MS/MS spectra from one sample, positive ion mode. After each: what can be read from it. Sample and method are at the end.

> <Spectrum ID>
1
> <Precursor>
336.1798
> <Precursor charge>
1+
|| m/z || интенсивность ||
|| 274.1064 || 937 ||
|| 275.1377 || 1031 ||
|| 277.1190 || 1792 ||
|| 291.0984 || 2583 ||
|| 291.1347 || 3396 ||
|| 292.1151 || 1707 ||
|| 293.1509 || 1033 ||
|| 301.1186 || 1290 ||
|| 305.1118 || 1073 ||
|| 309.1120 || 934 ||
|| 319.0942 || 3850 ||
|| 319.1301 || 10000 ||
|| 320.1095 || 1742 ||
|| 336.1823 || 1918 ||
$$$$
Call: Ion formula probably C18H26NO5+. This spectrum alone may not be enough to confirm it. Much of the strong signal is not assigned to this ion. It comes off at 2.0 min.

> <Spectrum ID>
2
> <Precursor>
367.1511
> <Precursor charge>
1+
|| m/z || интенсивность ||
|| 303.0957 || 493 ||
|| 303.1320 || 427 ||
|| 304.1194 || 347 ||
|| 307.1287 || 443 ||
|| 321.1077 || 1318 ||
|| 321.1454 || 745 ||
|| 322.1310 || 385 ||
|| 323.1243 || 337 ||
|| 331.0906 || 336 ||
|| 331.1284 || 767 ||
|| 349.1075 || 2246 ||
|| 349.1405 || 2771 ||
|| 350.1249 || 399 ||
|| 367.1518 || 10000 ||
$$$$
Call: Precursor loses H2O to 349.1405, 2 H2O to 331.1284, CH2O2 to 321.1454, C2H6O to 321.1077. It comes off at 2.1 min.

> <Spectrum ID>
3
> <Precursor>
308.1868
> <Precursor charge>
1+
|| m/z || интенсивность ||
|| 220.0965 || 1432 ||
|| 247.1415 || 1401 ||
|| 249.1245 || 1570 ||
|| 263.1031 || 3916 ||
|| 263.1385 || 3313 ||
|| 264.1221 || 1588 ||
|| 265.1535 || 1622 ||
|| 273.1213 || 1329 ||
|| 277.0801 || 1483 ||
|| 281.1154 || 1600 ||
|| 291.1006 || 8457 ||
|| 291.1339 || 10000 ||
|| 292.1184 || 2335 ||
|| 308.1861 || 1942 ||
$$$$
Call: Likely metal adduct ion. It comes off at 2.1 min.

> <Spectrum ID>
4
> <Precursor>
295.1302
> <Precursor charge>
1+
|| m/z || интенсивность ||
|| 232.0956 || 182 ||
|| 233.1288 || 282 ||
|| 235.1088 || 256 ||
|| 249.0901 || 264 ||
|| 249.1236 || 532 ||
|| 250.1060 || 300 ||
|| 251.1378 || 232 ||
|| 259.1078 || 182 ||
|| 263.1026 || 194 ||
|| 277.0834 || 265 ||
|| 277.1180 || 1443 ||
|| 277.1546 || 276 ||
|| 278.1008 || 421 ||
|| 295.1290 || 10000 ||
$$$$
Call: Precursor loses H2O to 277.1180, CH4O to 263.1026, CH2O2 to 249.1236, C2H4O2 to 235.1088. Formula candidates: C12H24O6P+ 0.69; C17H20NaO3+ 0.09. Top candidate: [M+H]+ of C12H23O6P. If C12H24O6P+: assigned ions: 277.1180 C12H22O5P+, 263.1026 C11H20O5P+, 259.1078 C12H20O4P+, 249.1236 C11H22O4P+, 235.1088 C10H20O4P+, 233.1288 C11H22O3P+. It comes off at 2.1 min.

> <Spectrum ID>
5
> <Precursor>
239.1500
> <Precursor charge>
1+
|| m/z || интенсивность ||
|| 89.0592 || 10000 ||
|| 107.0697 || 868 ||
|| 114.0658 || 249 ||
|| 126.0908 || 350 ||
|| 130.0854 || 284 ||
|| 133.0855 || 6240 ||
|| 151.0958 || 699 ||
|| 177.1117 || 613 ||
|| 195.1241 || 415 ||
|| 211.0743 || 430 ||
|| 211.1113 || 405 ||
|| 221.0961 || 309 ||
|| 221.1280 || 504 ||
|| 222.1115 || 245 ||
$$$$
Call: Small ions: 151.0958 C6H15O4+, 133.0855 C6H13O3+, 107.0697 C4H11O3+, 89.0592 C4H9O2+. Possible markers: 133.0855 (polyethylene glycol unit), 89.0592 (polyethylene glycol unit). It comes off at 2.2 min.

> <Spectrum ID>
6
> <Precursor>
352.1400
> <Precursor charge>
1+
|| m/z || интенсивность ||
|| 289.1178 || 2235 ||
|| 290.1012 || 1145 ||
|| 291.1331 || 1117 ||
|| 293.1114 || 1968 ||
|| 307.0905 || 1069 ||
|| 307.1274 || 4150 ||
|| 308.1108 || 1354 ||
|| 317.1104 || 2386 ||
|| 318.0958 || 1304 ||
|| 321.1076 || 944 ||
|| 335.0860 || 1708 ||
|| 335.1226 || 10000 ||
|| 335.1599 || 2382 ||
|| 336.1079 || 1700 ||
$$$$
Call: Likely metal adduct ion. It comes off at 2.2 min.

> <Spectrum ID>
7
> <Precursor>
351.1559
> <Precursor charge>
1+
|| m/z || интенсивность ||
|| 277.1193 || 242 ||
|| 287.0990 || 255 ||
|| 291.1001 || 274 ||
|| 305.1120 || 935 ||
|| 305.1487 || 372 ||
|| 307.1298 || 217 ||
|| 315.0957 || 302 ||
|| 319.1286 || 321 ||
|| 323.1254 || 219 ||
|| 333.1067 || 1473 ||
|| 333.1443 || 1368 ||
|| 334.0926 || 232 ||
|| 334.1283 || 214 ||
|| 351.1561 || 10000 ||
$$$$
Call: Precursor loses NH3 to 334.1283, H2O to 333.1443, CH4O to 319.1286, CH2O2 to 305.1487. It comes off at 2.3 min.

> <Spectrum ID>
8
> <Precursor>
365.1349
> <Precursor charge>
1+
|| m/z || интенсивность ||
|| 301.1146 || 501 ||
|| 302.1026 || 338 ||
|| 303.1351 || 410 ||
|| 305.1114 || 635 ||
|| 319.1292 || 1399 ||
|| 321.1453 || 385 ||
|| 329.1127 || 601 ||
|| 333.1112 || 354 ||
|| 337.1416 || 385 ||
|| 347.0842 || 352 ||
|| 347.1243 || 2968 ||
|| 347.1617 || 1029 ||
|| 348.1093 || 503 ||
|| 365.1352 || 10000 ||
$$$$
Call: Ion formula probably C20H22NaO5+. A better scan would help confirm this. It comes off at 2.3 min.
Peaks: 303.1351 C19H20NaO2+ loss of CH2O3 | 319.1292 C19H20NaO3+ loss of CH2O2 | 321.1453 C19H22NaO3+ loss of CO2 | 347.1243 C20H20NaO4+ loss of H2O | 365.1352 C20H22NaO5+ (precursor)

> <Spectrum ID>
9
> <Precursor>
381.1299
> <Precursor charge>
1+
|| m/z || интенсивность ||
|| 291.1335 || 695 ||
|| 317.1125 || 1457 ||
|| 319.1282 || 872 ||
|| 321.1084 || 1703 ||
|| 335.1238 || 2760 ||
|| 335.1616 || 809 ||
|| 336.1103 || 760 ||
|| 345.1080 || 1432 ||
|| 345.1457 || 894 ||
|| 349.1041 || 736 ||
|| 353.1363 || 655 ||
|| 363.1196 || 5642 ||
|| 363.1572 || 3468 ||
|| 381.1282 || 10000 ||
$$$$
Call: Likely metal adduct ion. It comes off at 2.3 min.

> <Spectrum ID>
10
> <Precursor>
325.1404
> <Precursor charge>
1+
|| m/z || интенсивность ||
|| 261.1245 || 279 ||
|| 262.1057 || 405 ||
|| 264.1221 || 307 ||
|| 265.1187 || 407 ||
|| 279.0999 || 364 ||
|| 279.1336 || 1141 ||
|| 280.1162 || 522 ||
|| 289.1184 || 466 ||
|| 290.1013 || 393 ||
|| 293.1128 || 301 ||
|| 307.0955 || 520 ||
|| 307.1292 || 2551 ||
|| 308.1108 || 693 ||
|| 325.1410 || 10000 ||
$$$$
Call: Precursor loses H2O to 307.1292, 2 H2O to 289.1184, CH2O2 to 279.1336, C2H4O2 to 265.1187. Formula candidates: C13H26O7P+ 0.57. Top candidate: [M+H]+ of C13H25O7P. If C13H26O7P+: fragment formulas: 307.1292 C13H24O6P+, 293.1128 C12H22O6P+, 289.1184 C13H22O5P+, 279.1336 C12H24O5P+, 265.1187 C11H22O5P+, 261.1245 C12H22O4P+. It comes off at 2.4 min.

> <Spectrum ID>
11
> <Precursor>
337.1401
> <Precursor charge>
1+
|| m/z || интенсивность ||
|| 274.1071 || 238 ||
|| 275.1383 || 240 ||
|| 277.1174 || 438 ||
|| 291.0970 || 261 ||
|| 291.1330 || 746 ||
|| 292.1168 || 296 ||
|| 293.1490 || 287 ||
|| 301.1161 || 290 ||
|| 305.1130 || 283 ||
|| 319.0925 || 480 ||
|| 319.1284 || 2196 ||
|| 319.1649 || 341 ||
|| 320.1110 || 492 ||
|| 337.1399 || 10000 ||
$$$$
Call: Ion formula probably C16H21N2O6+. It comes off at 2.4 min.
Peaks: 274.1071 C15H16NO4+ loss of CH5NO2 | 275.1383 C15H19N2O3+ loss of CH2O3 | 277.1174 C14H17N2O4+ loss of C2H4O2 | 291.0970 C14H15N2O5+ loss of C2H6O | 291.1330 C15H19N2O4+ loss of CH2O2 | 292.1168 C15H18NO5+ loss of CH3NO | 293.1490 C15H21N2O4+ loss of CO2 | 301.1161 C16H17N2O4+ loss of 2 H2O | 319.1284 C16H19N2O5+ loss of H2O | 320.1110 C16H18NO6+ loss of NH3 | 337.1399 C16H21N2O6+ (precursor)

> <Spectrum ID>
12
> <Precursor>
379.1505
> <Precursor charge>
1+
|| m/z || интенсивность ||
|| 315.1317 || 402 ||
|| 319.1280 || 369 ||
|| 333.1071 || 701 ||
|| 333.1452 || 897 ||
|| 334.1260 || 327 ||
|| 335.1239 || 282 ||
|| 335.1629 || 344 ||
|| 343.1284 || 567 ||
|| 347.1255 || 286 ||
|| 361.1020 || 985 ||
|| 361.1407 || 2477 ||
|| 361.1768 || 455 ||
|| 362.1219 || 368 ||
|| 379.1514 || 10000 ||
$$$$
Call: Ion formula probably C21H24NaO5+. A better scan would help confirm this. It comes off at 2.5 min.

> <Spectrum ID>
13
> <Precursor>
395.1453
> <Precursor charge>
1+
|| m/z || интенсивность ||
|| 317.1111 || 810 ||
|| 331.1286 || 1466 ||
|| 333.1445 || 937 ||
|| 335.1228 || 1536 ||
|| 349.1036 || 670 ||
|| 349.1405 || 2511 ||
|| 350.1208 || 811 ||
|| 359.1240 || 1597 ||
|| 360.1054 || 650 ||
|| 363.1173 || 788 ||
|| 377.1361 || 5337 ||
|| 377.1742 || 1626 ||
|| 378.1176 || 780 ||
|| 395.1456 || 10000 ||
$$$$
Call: Ion formula probably C21H24NaO6+. A better scan would help confirm this. It comes off at 2.5 min.

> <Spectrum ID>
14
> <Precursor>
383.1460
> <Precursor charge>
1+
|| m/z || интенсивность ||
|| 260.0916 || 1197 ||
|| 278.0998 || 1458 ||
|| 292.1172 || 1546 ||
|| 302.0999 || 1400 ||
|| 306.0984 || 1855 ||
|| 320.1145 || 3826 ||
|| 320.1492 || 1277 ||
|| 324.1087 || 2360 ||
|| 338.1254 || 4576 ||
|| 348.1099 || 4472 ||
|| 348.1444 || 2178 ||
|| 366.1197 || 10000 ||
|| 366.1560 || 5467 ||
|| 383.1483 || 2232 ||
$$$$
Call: Ion formula probably C20H24NaO6+. This ion alone may not settle the call. It comes off at 2.5 min.

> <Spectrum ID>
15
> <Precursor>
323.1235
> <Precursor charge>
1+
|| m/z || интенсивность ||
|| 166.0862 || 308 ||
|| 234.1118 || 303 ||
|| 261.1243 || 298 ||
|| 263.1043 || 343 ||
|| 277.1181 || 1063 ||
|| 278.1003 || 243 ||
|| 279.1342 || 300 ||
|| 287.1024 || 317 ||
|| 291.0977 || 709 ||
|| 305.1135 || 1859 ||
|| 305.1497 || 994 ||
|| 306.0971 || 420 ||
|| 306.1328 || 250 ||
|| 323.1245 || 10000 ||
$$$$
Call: Precursor loses NH3 to 306.0971, CH4O to 291.0977, 2 H2O to 287.1024, CH2O2 to 277.1181. It comes off at 2.5 min.

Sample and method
Source given for the study: environmental samples
Acquired on: Q Exactive
Setting: California Current Ecosystem, deep water (>500 m)
Material: deep seawater dissolved organic matter
Study: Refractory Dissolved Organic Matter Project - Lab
